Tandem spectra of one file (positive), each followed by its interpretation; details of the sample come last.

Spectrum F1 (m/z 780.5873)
780.5886  0.25 "C45H83NO7P+ precursor"
196.0727  1.00 "C6H15NO4P+"
118.0852  0.05 "C5H12NO2+"
98.0957  0.13 "C6H12N+"
Annotation?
Best ion formula, uncertain: C45H83NO7P+. RT = 22.8 min

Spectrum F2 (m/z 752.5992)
752.6013  1.00 "C44H82NO8+ precursor"
611.5371  0.08 "C41H71O3+ loss of C3H11NO5"
392.2916  0.19 "C27H38NO+"
361.2735  0.34 "C23H37O3+"
294.3152  0.07 "C20H40N+"
184.0732  0.06
168.0784  0.12 "C9H12O3+•"
132.1015  0.27 "C6H14NO2+"
129.0539  0.06 "C6H9O3+"
119.0849  0.07 "C9H11+"
104.1065  0.79 "C5H14NO+"
95.0850  0.08 "C7H11+"
81.0693  0.05 "C6H9+"
What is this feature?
Best ion formula, uncertain: C44H82NO8+. RT = 22.9 min

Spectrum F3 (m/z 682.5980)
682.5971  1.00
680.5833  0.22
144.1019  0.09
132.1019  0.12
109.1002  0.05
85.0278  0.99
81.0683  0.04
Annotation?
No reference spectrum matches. Candidate ion formulas, none certain: C41H80NO6+, score 0.86. Under C41H80NO6+: fragments: 109.1002 C8H13+, 85.0278 C4H5O2+. RT = 23.1 min

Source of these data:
Species: Orbicella faveolata
MS platform: impact II
Preparation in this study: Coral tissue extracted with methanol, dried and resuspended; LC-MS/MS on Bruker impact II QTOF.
Material: coral tissue extract
Setting: ECA
Time: Fall
Health: healthy (SCTLD absent)
Title: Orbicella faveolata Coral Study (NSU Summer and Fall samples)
